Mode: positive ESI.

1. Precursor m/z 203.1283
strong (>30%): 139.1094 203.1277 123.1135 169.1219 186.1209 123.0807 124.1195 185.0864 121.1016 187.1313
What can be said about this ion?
Ion formula probably C10H19O4+. Much of the strong signal is not assigned to this ion. It comes off at 3.6 min.

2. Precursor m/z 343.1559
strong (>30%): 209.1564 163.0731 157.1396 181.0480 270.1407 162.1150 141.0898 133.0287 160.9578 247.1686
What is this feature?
Ion formula probably C20H23O5+. A better scan would help confirm this. Much of the strong signal is not assigned to this ion. It comes off at 3.7 min.

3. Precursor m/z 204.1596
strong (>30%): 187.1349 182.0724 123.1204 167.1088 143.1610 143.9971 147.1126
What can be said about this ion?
Ion formula probably C10H22NO3+. Much of the strong signal is not assigned to this ion. It comes off at 3.7 min.

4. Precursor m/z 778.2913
strong (>30%): 181.0497 [C9H9O4+]
medium (5-30%): 343.0994 199.0554 401.1733 [C26H25O4+] 325.1003 768.8082 251.0780 207.1201 201.1190 205.0867 [C12H13O3+]
What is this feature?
Ion formula probably C37H48NO17+. Confidence 0.80. It comes off at 3.7 min.

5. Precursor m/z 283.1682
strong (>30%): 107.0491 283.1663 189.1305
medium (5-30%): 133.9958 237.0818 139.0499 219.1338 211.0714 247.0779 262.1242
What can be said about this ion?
Ion formula probably C19H23O2+. A better scan would help confirm this. Much of the strong signal is not assigned to this ion. It comes off at 3.7 min.

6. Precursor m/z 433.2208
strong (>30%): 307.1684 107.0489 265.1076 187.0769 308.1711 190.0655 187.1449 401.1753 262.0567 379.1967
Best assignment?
Ion formula probably C24H33O7+. A better scan would help confirm this. Much of the strong signal is not assigned to this ion. It comes off at 3.7 min.

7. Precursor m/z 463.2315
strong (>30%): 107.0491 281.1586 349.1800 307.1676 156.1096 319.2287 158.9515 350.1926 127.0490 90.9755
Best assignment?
Ion formula probably C25H35O8+. A better scan would help confirm this. Much of the strong signal is not assigned to this ion. It comes off at 3.7 min.

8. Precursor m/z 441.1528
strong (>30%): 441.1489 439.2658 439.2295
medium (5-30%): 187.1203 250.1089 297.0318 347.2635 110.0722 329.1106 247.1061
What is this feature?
Composition C22H26NaO8+; not identified further. Another ion of the same compound would help confirm this. Much of the strong signal is not assigned to this ion. It comes off at 3.7 min.

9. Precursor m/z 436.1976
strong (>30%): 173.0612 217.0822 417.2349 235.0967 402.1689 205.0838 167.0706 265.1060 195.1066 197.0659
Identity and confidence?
Ion formula probably C22H30NO8+. It comes off at 3.8 min.

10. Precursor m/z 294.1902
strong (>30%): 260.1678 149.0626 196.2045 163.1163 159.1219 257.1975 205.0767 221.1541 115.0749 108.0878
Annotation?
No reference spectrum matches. Formula: undetermined. It comes off at 3.8 min.

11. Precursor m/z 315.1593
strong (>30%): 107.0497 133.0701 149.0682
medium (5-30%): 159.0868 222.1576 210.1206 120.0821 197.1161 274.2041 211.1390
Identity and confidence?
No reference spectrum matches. Formula: undetermined. It comes off at 3.8 min.

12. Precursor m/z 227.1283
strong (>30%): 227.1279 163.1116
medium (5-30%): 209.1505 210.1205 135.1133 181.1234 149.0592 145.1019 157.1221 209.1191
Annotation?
Composition C12H19O4+; not identified further. It comes off at 3.8 min.

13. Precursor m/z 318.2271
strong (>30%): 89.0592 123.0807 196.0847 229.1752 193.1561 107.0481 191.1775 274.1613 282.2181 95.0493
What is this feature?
Ion formula probably C16H32NO5+. Another ion of the same compound would help confirm this. It comes off at 3.8 min.

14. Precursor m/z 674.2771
strong (>30%): 181.0493 [C9H9O4+] 433.2462 329.1645 402.2222 447.2103 275.1463 [C13H23O6+] 291.1171 [C23H15+] 346.2195 [C17H32NO6+] 609.2100 193.1230 [C12H17O2+]
Annotation?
Ion formula probably C34H44NO13+. A better scan would help confirm this. Confidence 0.79. It comes off at 3.8 min.

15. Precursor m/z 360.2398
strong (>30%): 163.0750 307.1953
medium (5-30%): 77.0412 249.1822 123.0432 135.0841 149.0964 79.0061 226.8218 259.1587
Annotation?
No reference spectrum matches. Formula: undetermined. It comes off at 3.8 min.

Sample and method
Organism: Homo sapiens
Acquired on: maXis
Treatment: personal products resumed
Material: skin swab, Face
Clinical group: healthy
Method: C18 positive ESI, maXis Q-TOF
Time: week 8
Dataset: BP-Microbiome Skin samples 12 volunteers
